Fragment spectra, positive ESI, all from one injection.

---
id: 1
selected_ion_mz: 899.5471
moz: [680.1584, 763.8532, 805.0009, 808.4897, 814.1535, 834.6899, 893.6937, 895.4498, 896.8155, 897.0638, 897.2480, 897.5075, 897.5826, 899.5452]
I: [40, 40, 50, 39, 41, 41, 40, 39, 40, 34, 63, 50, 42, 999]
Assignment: Ion formula probably C40H83O21+. Another ion of the same compound would help confirm this. Observed at 10.8 min.

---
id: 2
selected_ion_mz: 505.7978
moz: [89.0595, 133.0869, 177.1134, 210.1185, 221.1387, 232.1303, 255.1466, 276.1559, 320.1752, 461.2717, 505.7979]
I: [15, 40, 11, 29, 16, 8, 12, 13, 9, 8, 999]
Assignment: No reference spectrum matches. No formula scored well. Observed at 11.1 min.

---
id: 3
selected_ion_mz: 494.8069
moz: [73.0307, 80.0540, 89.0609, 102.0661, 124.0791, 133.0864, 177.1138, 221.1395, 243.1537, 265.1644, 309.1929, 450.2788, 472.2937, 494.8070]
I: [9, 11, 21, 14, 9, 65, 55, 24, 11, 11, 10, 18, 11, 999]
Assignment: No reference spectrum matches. No formula scored well. Observed at 11.1 min.

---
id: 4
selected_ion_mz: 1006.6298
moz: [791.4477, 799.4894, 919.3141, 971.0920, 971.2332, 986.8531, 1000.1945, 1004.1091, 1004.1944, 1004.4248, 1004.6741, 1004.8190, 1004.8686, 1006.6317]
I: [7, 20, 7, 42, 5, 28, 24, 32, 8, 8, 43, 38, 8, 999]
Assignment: Ion formula probably C44H94NO23+. What was isolated is the M+2 isotope of that ion. Observed at 11.1 min.

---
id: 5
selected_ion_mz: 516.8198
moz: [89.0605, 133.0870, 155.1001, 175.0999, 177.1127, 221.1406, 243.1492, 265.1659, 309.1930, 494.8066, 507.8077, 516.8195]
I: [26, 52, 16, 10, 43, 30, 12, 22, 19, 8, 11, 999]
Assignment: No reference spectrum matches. No formula scored well. Observed at 11.2 min.

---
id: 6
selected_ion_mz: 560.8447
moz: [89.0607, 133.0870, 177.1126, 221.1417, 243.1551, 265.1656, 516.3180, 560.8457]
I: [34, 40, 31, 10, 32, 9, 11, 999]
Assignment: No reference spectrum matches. No formula scored well. Observed at 11.4 min.

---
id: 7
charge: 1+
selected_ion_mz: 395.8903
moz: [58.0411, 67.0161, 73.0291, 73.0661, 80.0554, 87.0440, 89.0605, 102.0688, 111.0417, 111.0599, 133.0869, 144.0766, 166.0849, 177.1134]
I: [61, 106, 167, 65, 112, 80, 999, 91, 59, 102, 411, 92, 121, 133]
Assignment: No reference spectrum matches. No formula scored well. Observed at 11.5 min.

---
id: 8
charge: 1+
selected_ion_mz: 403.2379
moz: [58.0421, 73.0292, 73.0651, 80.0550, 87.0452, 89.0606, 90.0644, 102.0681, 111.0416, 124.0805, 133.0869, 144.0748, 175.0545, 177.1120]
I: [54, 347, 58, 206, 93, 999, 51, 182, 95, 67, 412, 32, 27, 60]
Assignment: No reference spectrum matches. No formula scored well. Observed at 11.6 min.

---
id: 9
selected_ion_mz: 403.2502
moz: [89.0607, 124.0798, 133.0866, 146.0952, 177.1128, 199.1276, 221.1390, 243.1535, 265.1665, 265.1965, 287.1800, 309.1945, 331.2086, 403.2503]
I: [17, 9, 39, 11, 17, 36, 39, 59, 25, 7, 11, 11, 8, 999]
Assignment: Ion formula probably C24H35O5+. The call may need more than this one scan. Estimated probability 0.67. Observed at 11.6 min.

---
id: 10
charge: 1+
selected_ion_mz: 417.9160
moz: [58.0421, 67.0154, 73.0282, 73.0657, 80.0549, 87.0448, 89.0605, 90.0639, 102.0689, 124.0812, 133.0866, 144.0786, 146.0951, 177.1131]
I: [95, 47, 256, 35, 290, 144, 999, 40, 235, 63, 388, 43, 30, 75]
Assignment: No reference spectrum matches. No formula scored well. Observed at 11.7 min.

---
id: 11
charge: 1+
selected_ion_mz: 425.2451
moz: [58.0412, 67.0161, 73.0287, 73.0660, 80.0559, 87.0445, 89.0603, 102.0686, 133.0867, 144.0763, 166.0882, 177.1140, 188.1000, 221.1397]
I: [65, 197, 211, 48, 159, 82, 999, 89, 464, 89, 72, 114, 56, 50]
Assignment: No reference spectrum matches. No formula scored well. Observed at 11.7 min.

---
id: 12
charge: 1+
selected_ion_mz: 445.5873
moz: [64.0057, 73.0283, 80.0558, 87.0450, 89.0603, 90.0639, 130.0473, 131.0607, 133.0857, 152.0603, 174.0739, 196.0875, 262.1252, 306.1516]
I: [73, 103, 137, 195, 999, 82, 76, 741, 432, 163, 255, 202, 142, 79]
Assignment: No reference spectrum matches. No formula scored well. Observed at 11.8 min.

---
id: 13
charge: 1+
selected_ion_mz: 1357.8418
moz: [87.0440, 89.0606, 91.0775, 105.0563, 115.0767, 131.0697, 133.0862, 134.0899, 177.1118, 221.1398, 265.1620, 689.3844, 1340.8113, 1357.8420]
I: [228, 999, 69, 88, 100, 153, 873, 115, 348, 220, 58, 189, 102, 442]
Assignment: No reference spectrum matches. No formula scored well. Mass differences fit NH3 to 1340.8113. Observed at 11.9 min.

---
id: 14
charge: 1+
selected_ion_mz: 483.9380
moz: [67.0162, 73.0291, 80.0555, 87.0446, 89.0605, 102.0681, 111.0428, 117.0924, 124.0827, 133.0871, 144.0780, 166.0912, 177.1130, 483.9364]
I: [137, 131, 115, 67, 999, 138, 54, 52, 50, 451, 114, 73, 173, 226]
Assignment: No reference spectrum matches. No formula scored well. Observed at 12.0 min.

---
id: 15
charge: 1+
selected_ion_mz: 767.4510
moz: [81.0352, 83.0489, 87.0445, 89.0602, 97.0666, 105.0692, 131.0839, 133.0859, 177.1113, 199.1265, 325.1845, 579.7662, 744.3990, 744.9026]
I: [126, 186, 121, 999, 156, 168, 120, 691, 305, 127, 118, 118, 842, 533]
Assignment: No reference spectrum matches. No formula scored well. Observed at 12.1 min.

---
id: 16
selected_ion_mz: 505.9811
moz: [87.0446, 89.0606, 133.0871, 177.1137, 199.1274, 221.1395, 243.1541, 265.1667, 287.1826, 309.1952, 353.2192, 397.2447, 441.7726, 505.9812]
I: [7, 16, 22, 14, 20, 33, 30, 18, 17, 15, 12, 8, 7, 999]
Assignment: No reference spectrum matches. No formula scored well. Observed at 12.3 min.

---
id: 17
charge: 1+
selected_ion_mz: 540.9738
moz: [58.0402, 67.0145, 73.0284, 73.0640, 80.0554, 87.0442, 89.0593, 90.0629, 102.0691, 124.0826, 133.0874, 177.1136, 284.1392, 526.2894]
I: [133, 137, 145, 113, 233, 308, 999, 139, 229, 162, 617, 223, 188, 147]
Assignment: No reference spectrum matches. No formula scored well. Observed at 12.3 min.

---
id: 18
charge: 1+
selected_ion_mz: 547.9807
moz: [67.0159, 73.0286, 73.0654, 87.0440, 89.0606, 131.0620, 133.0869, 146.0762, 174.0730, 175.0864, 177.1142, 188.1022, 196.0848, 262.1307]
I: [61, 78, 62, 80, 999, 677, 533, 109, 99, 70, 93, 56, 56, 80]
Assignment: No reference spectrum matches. No formula scored well. Observed at 12.3 min.

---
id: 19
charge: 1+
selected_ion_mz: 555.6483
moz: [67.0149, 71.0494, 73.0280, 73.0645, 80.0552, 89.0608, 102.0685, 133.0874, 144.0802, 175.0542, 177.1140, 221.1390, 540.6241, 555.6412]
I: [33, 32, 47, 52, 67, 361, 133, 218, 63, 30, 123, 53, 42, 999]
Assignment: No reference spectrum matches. No formula scored well. Observed at 12.4 min.

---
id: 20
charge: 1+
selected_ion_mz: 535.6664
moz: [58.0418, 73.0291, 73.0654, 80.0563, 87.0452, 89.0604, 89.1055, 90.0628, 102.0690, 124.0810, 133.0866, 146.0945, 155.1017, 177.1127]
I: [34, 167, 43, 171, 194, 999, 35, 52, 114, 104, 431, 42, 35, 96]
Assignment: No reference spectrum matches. No formula scored well. Observed at 12.4 min.

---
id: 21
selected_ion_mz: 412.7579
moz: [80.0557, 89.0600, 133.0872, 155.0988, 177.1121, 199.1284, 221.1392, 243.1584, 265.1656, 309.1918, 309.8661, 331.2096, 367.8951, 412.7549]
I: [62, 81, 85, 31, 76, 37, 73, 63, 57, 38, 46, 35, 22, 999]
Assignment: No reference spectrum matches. No formula scored well. Observed at 12.5 min.

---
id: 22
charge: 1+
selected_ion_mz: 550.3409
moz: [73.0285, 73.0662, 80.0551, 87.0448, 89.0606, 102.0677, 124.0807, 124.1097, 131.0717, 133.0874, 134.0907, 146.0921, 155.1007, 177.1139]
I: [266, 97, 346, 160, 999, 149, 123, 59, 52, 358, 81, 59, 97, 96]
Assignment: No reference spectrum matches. No formula scored well. Observed at 12.6 min.

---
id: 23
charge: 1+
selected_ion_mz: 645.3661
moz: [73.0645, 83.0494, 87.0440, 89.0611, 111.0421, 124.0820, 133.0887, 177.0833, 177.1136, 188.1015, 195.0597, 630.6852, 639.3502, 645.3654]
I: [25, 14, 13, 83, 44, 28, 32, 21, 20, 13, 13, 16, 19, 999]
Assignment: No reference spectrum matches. No formula scored well. Observed at 12.7 min.

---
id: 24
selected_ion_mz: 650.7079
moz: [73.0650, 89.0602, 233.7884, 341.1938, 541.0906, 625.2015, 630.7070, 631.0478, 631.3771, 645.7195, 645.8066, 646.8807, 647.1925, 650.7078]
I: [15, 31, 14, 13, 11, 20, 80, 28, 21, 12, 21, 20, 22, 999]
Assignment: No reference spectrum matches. No formula scored well. Observed at 12.8 min.

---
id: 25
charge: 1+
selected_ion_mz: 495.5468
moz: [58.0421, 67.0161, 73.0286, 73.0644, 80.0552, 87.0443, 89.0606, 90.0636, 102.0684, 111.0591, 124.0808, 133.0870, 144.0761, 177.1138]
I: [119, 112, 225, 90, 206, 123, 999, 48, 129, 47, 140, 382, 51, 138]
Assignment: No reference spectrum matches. No formula scored well. Observed at 12.8 min.

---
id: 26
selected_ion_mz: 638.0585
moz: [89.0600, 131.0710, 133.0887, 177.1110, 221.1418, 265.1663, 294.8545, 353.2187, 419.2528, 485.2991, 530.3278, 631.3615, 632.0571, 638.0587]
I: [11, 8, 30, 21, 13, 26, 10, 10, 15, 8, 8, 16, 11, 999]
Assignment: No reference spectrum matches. No formula scored well. Observed at 12.8 min.

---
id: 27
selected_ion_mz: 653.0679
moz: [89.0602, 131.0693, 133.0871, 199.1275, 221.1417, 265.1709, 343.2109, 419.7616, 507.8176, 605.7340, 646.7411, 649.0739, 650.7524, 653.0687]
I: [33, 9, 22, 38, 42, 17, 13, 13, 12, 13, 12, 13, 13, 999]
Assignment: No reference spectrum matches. No formula scored well. Observed at 12.8 min.

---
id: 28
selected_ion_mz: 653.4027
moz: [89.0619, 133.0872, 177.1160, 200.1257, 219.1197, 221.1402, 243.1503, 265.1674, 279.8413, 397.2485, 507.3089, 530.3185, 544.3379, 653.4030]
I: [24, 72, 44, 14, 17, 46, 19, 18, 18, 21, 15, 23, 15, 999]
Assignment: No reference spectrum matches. No formula scored well. Observed at 12.9 min.

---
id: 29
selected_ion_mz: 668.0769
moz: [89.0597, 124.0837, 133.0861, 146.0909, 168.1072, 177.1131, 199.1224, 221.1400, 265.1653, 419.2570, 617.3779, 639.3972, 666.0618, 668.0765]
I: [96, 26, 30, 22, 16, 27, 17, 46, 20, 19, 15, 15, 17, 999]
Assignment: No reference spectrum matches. No formula scored well. Observed at 12.9 min.

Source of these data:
Organism: Mus musculus
Instrument: 6545 Q-TOF LC/MS
This injection: latitude and longitude as deposited: 40.00 N, 83.02 W; treatment: IL-10 engineered extracellular vesicles; material: bronchoalveolar lavage fluid; extract: chloroform-methanol-water (1:3:1); health: ARDS (acute respiratory distress syndrome)
Project: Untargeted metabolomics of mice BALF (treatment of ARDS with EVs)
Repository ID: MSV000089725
